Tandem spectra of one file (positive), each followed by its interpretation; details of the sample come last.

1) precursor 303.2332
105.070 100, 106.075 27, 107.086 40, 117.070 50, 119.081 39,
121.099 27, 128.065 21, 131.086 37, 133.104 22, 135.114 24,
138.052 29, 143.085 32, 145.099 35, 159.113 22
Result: Ion formula C20H31O2+; adduct and structure open. Some main peaks are unassigned, so the spectrum may be mixed. Observed at 36.6 min.

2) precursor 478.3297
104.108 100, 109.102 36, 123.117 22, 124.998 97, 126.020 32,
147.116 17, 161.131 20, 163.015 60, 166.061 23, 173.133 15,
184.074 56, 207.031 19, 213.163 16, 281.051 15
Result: C24H49NO6P+; most likely C24H48NO6P as [M+H]+. No structure assigned. Class: Glycerophospholipids. A better scan would help confirm this. Observed at 36.7 min.
Annotated peaks: m/z 104.108 C5H14NO+ | m/z 109.102 C8H13+ | m/z 123.117 C9H15+ | m/z 147.116 C11H15+ | m/z 163.015 C5H8O4P+ | m/z 173.133 C13H17+ | m/z 184.074 C5H15NO4P+ | m/z 213.163 C16H21+

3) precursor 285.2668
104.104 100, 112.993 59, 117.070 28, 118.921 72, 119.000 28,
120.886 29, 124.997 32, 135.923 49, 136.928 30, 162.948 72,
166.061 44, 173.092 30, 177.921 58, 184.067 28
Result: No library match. Formula: undetermined. Observed at 37.2 min.

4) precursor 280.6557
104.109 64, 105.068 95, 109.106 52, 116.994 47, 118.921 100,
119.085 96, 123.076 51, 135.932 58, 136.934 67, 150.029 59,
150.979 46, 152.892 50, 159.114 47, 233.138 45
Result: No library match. Formula: undetermined. Observed at 37.8 min.

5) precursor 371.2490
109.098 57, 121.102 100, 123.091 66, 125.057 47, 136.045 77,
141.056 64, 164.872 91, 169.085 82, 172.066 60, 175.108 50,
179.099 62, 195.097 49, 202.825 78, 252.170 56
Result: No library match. Formula: undetermined. By mass alone: 121.102 C9H13+. Observed at 37.9 min.

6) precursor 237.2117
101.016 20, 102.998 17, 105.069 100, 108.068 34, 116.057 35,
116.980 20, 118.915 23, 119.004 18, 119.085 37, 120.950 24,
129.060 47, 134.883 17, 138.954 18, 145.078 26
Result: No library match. Formula: undetermined. Observed at 38.0 min.

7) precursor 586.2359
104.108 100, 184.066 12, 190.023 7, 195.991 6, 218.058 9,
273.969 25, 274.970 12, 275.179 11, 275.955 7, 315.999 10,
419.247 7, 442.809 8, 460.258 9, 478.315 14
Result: Tentative composition C23H40NO16+. Observed at 38.0 min.

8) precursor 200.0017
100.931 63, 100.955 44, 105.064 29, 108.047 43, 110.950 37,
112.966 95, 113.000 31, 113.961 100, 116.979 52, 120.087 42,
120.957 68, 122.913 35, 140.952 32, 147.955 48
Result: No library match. Formula: undetermined. Observed at 38.2 min.

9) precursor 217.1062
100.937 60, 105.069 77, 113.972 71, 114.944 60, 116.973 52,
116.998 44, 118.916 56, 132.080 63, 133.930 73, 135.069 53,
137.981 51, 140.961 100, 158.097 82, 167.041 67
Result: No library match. Formula: undetermined. By mass alone: 132.080 C9H10N+. Observed at 38.3 min.

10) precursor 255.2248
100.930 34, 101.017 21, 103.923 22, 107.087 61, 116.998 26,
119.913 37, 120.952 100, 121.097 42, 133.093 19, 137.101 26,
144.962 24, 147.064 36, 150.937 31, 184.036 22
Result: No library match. Formula: undetermined. Observed at 38.3 min.

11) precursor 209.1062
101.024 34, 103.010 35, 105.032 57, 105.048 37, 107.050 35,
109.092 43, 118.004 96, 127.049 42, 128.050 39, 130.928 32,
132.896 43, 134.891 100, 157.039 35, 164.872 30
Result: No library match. Formula: undetermined. By mass alone: 128.050 C9H6N+. Observed at 38.5 min.

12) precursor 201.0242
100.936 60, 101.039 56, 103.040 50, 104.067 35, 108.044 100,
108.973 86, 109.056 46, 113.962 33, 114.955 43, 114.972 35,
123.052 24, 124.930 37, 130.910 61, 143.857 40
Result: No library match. Formula: undetermined. By mass alone: 103.040 C4H7O3+. Observed at 38.9 min.

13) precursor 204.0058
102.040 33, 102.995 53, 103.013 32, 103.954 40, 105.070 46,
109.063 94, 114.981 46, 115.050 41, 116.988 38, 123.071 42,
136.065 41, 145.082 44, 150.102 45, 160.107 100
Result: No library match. Formula: undetermined. Observed at 39.0 min.

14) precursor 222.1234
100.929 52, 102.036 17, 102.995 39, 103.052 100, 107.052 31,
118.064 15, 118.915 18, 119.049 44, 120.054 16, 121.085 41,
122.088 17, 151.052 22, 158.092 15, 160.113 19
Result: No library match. Formula: undetermined. Observed at 39.0 min.

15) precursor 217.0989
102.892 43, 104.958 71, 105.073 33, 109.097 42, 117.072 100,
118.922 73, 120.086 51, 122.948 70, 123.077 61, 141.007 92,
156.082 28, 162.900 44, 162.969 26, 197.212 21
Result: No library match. Formula: undetermined. By mass alone: 156.082 C11H10N+. Observed at 39.2 min.

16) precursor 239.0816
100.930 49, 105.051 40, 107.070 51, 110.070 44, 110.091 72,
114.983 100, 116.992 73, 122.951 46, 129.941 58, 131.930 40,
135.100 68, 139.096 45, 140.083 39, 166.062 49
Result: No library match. Formula: undetermined. Observed at 39.8 min.

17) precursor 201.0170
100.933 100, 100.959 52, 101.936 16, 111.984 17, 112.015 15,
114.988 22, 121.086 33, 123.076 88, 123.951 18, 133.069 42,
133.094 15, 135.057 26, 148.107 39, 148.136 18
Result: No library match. Formula: undetermined. Observed at 40.0 min.

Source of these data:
Listed for the study as a whole: rat, mouse
Mass spectrometer: 6530 QTOF/MS
Preparation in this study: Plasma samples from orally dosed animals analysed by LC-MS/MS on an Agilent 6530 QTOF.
Sample: time: 2 h; material: plasma
Dataset: sildenafil oral dosing in vivo data at rat, mouse
Accession: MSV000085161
